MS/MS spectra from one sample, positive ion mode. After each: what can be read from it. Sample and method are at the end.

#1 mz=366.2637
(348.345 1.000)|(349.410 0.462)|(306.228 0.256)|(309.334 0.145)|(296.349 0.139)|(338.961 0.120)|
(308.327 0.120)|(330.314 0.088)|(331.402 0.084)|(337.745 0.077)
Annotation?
Ion formula probably C21H36NO4+. A better scan would help confirm this. Much of the strong signal is not assigned to this ion. It comes off at 4558 s.

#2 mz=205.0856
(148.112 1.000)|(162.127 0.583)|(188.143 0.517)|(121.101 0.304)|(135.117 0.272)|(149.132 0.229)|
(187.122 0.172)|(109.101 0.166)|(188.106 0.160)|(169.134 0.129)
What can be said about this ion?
Ion formula probably C12H13O3+. A better scan would help confirm this. It comes off at 4514 s.

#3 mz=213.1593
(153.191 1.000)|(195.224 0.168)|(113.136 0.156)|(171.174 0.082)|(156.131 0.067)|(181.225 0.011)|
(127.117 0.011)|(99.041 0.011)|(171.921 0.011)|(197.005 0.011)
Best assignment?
Ion formula probably C11H21N2O2+. A better scan would help confirm this. Much of the strong signal is not assigned to this ion. It comes off at 4543 s.

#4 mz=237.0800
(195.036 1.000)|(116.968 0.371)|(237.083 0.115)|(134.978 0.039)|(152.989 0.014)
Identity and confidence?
Reads as calcium adduct ion (CaC8H21O3S+). (p = 0.93). It comes off at 4529 s.

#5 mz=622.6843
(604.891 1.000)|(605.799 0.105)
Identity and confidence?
Ion formula probably C42H88NO+. It comes off at 4541 s.

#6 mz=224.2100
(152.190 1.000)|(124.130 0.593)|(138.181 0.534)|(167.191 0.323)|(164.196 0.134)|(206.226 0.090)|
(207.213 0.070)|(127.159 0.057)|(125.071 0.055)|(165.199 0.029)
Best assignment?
Composition C13H26N3+; not identified further. A better scan would help confirm this. Much of the strong signal is not assigned to this ion. It comes off at 4560 s.

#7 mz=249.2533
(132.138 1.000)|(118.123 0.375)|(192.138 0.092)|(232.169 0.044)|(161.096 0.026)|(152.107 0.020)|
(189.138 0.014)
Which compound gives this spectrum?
Low-mass fragments fit 132.138 C7H18NO+, 118.123 C6H16NO+. It comes off at 4573 s.

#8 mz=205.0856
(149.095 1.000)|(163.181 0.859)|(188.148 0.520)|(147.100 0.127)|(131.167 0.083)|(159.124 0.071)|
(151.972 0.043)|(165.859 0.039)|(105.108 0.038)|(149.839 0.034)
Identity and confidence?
Ion formula probably C12H13O3+. Much of the strong signal is not assigned to this ion. It comes off at 4581 s.

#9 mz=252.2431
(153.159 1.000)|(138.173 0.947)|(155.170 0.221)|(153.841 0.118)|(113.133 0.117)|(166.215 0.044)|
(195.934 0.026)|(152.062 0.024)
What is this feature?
Composition C15H30N3+; not identified further. A better scan would help confirm this. Much of the strong signal is not assigned to this ion. It comes off at 4535 s.

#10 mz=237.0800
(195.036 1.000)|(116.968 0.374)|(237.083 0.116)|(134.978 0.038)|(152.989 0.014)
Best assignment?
Reads as calcium adduct ion (CaC8H21O3S+). (p = 0.93). It comes off at 4592 s.

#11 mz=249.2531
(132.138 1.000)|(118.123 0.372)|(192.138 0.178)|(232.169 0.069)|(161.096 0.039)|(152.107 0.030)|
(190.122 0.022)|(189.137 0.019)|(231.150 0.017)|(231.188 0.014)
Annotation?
Low-mass fragments fit 132.138 C7H18NO+, 118.123 C6H16NO+. It comes off at 4509 s.

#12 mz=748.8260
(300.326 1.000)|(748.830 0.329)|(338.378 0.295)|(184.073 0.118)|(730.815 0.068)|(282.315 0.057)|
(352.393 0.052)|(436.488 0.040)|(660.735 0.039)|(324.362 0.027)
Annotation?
Formula candidates: C51H106NO+ (87% of fragment height). Assuming C51H106NO+: assigned ions: 730.815 C51H104N+, 352.393 C24H50N+, 338.378 C23H48N+, 300.326 C19H42NO+, 282.315 C19H40N+. It comes off at 4588 s.

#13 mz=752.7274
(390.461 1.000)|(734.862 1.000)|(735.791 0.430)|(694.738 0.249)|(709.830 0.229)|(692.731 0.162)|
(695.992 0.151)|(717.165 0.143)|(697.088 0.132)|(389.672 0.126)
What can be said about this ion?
Ion formula probably C51H94NO2+. It comes off at 4557 s.

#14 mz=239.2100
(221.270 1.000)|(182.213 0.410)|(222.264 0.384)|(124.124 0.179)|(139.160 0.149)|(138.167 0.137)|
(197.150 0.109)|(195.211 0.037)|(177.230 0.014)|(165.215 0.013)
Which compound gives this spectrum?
Composition C14H27N2O+; not identified further. A better scan would help confirm this. Much of the strong signal is not assigned to this ion. It comes off at 4518 s.

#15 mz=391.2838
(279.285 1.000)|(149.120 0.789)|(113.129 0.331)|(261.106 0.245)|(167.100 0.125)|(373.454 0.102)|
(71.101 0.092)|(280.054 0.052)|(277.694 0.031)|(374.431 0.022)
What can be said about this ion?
Ion formula probably C24H39O4+. A better scan would help confirm this. Much of the strong signal is not assigned to this ion. It comes off at 4546 s.

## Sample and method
Organism: Homo sapiens
Instrument: LTQ Orbitrap Velos
Sample: treatment: mock infection; method: lipidomics LC-MS/MS positive mode, HSS T3 column, LTQ Orbitrap Velos; material: primary human airway epithelial cells; time: 36 h
Data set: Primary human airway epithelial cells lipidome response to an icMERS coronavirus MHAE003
